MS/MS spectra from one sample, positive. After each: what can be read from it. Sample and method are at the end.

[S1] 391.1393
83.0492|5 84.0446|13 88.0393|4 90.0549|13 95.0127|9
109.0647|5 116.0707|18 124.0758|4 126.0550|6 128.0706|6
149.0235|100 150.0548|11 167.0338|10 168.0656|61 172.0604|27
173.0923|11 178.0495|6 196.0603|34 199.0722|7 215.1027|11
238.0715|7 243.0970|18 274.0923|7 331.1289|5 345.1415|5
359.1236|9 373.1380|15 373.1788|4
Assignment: Small ions: 173.0923 C7H13N2O3+, 168.0656 C8H10NO3+, 128.0706 C6H10NO2+, 126.0550 C6H8NO2+, 116.0707 C5H10NO2+, 95.0127 C5H3O2+, 90.0549 C3H8NO2+, 84.0446 C4H6NO+, 83.0492 C5H7O+. Formula candidates: C12H29N2O8P2+ (score 0.08, explains 91%). Observed at 2.6 min.

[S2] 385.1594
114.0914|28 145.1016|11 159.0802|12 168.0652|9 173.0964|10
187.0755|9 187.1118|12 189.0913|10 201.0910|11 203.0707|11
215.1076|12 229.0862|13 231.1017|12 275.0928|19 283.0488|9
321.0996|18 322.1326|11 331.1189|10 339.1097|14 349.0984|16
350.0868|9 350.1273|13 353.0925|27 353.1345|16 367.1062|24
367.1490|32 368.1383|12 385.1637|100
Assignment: Precursor loses H2O to 367.1490, CH4O to 353.1345. Small ions: 145.1016 C11H13+, 114.0914 C6H12NO+. Observed at 2.4 min.

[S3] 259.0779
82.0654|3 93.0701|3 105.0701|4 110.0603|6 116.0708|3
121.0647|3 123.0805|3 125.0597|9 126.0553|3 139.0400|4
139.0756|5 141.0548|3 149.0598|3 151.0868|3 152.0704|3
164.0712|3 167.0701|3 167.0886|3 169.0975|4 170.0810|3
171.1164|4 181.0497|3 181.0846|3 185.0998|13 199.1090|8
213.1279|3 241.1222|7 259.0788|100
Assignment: Small ions: 171.1164 C13H15+, 105.0701 C8H9+, 93.0701 C7H9+. Observed at 1.6 min.

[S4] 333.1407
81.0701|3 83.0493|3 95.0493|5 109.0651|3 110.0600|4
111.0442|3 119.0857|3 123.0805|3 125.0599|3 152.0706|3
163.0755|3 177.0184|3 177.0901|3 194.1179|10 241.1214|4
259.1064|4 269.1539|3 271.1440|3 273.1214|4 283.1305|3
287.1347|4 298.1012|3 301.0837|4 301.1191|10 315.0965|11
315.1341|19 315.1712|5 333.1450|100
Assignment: Precursor loses CH2O2 to 287.1347. Small ions: 125.0599 C7H9O2+, 123.0805 C8H11O+, 119.0857 C9H11+, 111.0442 C6H7O2+, 109.0651 C7H9O+, 95.0493 C6H7O+, 83.0493 C5H7O+, 81.0701 C6H9+. Observed at 2.6 min.

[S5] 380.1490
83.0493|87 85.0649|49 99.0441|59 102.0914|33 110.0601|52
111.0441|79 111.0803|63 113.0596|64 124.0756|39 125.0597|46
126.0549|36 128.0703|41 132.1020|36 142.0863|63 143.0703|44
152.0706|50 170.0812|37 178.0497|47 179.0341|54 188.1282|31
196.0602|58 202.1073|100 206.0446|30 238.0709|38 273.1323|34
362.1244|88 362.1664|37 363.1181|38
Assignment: Small ions: 152.0706 C8H10NO2+, 143.0703 C7H11O3+, 142.0863 C7H12NO2+, 132.1020 C6H14NO2+, 125.0597 C7H9O2+, 111.0441 C6H7O2+, 110.0601 C6H8NO+, 102.0914 C5H12NO+, 99.0441 C5H7O2+, 85.0649 C5H9O+, 83.0493 C5H7O+. Observed at 2.3 min.

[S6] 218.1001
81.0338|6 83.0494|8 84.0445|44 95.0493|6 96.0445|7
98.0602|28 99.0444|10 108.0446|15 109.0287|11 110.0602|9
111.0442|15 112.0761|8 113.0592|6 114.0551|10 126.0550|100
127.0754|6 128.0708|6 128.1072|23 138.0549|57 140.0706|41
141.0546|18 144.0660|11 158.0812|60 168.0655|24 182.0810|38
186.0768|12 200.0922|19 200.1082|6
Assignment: Likely formula C9H15NO5 ([M+H]+, ion C9H16NO5+). Confidence 0.75. Observed at 1.5 min.
Peak assignments: m/z 200.0922 C9H14NO4+ loss of H2O; m/z 186.0768 C8H12NO4+ loss of CH4O; m/z 182.0810 C9H12NO3+ loss of 2 H2O; m/z 168.0655 C8H10NO3+ loss of CH6O2; m/z 158.0812 C7H12NO3+ loss of C2H4O2; m/z 144.0660 C6H10NO3+ loss of C3H6O2; m/z 141.0546 C7H9O3+ loss of C2H7NO2; m/z 140.0706 C7H10NO2+ loss of C2H6O3; m/z 138.0549 C7H8NO2+ loss of C2H8O3; m/z 128.1072 C7H14NO+ loss of C2H2O4; m/z 128.0708 C6H10NO2+ loss of C3H6O3; m/z 127.0754 C7H11O2+ loss of C2H5NO3; m/z 126.0550 C6H8NO2+ loss of C3H8O3; m/z 114.0551 C5H8NO2+; m/z 113.0592 C6H9O2+; m/z 112.0761 C6H10NO+; m/z 111.0442 C6H7O2+; m/z 110.0602 C6H8NO+; m/z 109.0287 C6H5O2+; m/z 108.0446 C6H6NO+; m/z 99.0444 C5H7O2+; m/z 98.0602 C5H8NO+; m/z 96.0445 C5H6NO+; m/z 95.0493 C6H7O+; m/z 84.0445 C4H6NO+; m/z 83.0494 C5H7O+; m/z 81.0338 C5H5O+

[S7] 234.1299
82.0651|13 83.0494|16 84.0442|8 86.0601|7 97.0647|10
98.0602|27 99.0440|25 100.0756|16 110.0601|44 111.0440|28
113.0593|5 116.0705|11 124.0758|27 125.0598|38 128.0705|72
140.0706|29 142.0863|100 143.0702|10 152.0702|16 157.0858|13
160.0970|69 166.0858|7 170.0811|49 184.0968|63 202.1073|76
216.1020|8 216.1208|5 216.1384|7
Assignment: Small ions: 82.0651 C5H8N+. Observed at 1.8 min.

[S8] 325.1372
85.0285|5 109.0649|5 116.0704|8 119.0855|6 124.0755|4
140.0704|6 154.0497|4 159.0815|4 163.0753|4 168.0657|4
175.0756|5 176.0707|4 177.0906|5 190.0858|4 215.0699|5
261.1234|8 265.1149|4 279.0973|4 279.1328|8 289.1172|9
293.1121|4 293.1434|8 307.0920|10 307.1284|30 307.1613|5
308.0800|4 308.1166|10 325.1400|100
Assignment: Precursor loses CH4O to 293.1121, 2 H2O to 289.1172, CH2O2 to 279.1328. Small ions: 168.0657 C8H10NO3+, 119.0855 C9H11+, 116.0704 C5H10NO2+, 109.0649 C7H9O+, 85.0285 C4H5O2+. Observed at 1.7 min.

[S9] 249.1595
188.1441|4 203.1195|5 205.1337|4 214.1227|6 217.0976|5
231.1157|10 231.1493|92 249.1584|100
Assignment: Likely formula C14H20N2O2 ([M+H]+, ion C14H21N2O2+). Confidence 0.72. Observed at 2.2 min.
Peak assignments: m/z 249.1584 precursor; m/z 231.1493 C14H19N2O+ loss of H2O; m/z 214.1227 C14H16NO+ loss of H2O + NH3; m/z 205.1337 C12H17N2O+ loss of C2H4O; m/z 188.1441 C13H18N+ loss of CH3NO2

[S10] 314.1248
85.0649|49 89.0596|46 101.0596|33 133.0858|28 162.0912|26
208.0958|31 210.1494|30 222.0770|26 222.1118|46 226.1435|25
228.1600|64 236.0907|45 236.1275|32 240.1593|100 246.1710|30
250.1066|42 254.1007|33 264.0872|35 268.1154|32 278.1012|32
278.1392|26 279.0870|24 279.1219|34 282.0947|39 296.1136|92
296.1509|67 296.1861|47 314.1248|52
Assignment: Best ion formula, uncertain: C14H20NO7+. This scan alone may not settle the call. Confidence 0.78. Observed at 2.7 min.
Peak assignments: m/z 314.1248 precursor; m/z 296.1136 C14H18NO6+ loss of H2O; m/z 279.0870 C14H15O6+ loss of H2O + NH3; m/z 278.1012 C14H16NO5+ loss of 2 H2O; m/z 264.0872 C13H14NO5+ loss of CH6O2; m/z 250.1066 C13H16NO4+ loss of CH2O2 + H2O; m/z 236.1275 C13H18NO3+ loss of CH2O4; m/z 236.0907 C12H14NO4+ loss of C2H6O3; m/z 226.1435 C12H20NO3+ loss of C2O4; m/z 222.1118 C12H16NO3+ loss of C2H4O4; m/z 222.0770 C11H12NO4+ loss of C3H8O3; m/z 208.0958 C11H14NO3+; m/z 162.0912 C10H12NO+; m/z 133.0858 C6H13O3+; m/z 101.0596 C5H9O2+; m/z 89.0596 C4H9O2+; m/z 85.0649 C5H9O+

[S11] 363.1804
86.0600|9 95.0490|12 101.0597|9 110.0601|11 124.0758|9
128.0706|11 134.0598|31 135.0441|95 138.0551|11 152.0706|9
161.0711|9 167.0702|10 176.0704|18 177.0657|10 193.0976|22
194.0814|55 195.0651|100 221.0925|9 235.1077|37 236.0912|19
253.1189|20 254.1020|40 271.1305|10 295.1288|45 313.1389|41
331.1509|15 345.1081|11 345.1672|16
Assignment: Best ion formula, uncertain: C20H27O6+. This spectrum alone may not be enough to confirm it. Observed at 2.1 min.

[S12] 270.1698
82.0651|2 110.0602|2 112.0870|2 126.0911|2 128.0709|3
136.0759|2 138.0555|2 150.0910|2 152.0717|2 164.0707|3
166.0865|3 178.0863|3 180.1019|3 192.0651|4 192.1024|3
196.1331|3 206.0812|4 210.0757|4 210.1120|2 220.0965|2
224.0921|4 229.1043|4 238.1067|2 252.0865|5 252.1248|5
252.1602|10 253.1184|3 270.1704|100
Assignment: Likely formula C14H23NO4 ([M+H]+, ion C14H24NO4+). Confidence 0.78. Observed at 2.0 min.
Peak assignments: m/z 270.1704 precursor; m/z 252.1602 C14H22NO3+ loss of H2O; m/z 210.1120 C11H16NO3+ loss of C3H8O; m/z 196.1331 C11H18NO2+ loss of C3H6O2; m/z 192.1024 C11H14NO2+ loss of C3H10O2; m/z 180.1019 C10H14NO2+ loss of C4H10O2; m/z 166.0865 C9H12NO2+; m/z 150.0910 C9H12NO+; m/z 138.0555 C7H8NO2+; m/z 136.0759 C8H10NO+; m/z 128.0709 C6H10NO2+; m/z 126.0911 C7H12NO+; m/z 110.0602 C6H8NO+; m/z 82.0651 C5H8N+

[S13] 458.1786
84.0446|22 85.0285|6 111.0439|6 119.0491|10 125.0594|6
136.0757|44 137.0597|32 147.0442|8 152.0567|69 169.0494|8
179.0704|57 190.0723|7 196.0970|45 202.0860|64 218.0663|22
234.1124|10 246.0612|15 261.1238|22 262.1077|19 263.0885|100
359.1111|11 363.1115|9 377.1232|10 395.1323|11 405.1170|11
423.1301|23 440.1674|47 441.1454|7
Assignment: Likely formula C20H23N7O6 ([M+H]+, ion C20H24N7O6+). Confidence 0.89. Observed at 2.7 min.
Peak assignments: m/z 440.1674 C20H22N7O5+ loss of H2O; m/z 395.1323 C18H17N7O4+•; m/z 263.0885 C10H11N6O3+; m/z 261.1238 C14H17N2O3+; m/z 246.0612 C10H8N5O3+; m/z 234.1124 C13H16NO3+; m/z 202.0860 C12H12NO2+; m/z 196.0970 C10H14NO3+; m/z 190.0723 C8H8N5O+; m/z 179.0704 C10H11O3+; m/z 169.0494 C8H9O4+; m/z 152.0567 C5H6N5O+; m/z 147.0442 C9H7O2+; m/z 137.0597 C8H9O2+; m/z 136.0757 C8H10NO+; m/z 125.0594 C7H9O2+; m/z 119.0491 C8H7O+; m/z 111.0439 C6H7O2+; m/z 85.0285 C4H5O2+; m/z 84.0446 C4H6NO+

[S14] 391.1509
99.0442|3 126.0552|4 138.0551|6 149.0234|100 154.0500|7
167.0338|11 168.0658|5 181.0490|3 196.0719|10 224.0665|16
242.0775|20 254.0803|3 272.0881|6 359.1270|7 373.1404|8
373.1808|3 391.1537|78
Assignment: Small ions: 154.0500 C7H8NO3+, 138.0551 C7H8NO2+. Observed at 2.2 min.

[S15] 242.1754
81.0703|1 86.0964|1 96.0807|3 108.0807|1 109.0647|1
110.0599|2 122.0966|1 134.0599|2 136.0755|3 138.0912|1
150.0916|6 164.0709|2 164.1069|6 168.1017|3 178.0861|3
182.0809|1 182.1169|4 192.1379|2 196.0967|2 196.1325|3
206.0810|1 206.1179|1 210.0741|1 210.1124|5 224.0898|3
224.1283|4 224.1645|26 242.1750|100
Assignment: Likely formula C13H23NO3 ([M+H]+, ion C13H24NO3+). Confidence 0.71. Observed at 2.1 min.
Peak assignments: m/z 242.1750 precursor; m/z 224.1645 C13H22NO2+ loss of H2O; m/z 196.1325 C11H18NO2+ loss of C2H6O; m/z 192.1379 C12H18NO+ loss of CH6O2; m/z 182.1169 C10H16NO2+ loss of C3H8O; m/z 168.1017 C9H14NO2+ loss of C4H10O; m/z 164.1069 C10H14NO+ loss of C3H10O2; m/z 138.0912 C8H12NO+; m/z 122.0966 C8H12N+; m/z 110.0599 C6H8NO+; m/z 109.0647 C7H9O+; m/z 108.0807 C7H10N+; m/z 96.0807 C6H10N+; m/z 86.0964 C5H12N+; m/z 81.0703 C6H9+

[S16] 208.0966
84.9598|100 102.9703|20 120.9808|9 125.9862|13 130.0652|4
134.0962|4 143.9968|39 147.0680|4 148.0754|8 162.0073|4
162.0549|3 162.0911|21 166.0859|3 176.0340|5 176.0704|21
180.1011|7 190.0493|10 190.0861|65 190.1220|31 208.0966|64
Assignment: Best ion formula, uncertain: C11H14NO3+. May be an in-source fragment. Observed at 2.3 min.

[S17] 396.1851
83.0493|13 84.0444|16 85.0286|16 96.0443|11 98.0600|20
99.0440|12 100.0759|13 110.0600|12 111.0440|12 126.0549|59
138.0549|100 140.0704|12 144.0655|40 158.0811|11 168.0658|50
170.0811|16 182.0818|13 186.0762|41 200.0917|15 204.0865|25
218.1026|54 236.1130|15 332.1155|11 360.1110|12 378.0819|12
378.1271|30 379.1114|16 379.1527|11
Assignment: Tentatively COC1OC(C)C(OC2OC(CO)C(O)C(OC)C2NC(C)=O)C(O)C1O or a related isomer (C16H29NO10, [M+H]+). Likely class: Organooxygen compounds. Confidence 0.50. Observed at 2.0 min.
Peak assignments: m/z 236.1130 C9H18NO6+; m/z 218.1026 C9H16NO5+; m/z 204.0865 C8H14NO5+; m/z 200.0917 C9H14NO4+; m/z 186.0762 C8H12NO4+; m/z 182.0818 C9H12NO3+; m/z 170.0811 C8H12NO3+; m/z 168.0658 C8H10NO3+; m/z 158.0811 C7H12NO3+; m/z 144.0655 C6H10NO3+; m/z 140.0704 C7H10NO2+; m/z 138.0549 C7H8NO2+; m/z 126.0549 C6H8NO2+; m/z 111.0440 C6H7O2+; m/z 110.0600 C6H8NO+; m/z 100.0759 C5H10NO+; m/z 99.0440 C5H7O2+; m/z 98.0600 C5H8NO+; m/z 96.0443 C5H6NO+; m/z 85.0286 C4H5O2+; m/z 84.0444 C4H6NO+; m/z 83.0493 C5H7O+

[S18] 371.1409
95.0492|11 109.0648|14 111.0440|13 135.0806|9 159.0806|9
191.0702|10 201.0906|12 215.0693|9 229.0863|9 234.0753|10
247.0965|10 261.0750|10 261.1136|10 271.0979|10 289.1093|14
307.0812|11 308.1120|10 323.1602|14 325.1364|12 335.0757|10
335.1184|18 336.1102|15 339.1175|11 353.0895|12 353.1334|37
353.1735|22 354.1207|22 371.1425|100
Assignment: Precursor loses CH2O2 to 325.1364. Small ions: 135.0806 C9H11O+, 111.0440 C6H7O2+, 109.0648 C7H9O+, 95.0492 C6H7O+. Observed at 2.2 min.

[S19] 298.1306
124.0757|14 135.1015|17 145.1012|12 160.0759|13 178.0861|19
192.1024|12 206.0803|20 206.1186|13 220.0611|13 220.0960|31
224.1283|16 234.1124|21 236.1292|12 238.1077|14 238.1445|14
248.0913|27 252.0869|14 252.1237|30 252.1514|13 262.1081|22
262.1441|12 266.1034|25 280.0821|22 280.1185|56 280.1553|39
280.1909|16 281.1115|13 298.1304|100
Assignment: Precursor loses CH4O to 266.1034. Small ions: 145.1012 C11H13+, 135.1015 C6H15O3+, 124.0757 C7H10NO+. Observed at 2.6 min.

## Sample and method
Source given for the study: environmental samples
Mass spectrometer: Q Exactive
Material: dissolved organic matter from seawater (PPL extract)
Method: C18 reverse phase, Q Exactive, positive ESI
Extract: solid phase extraction (PPL), methanol
Title: Lab ETNP 2017 and 2018
Keywords: DOM, marine metabolomes
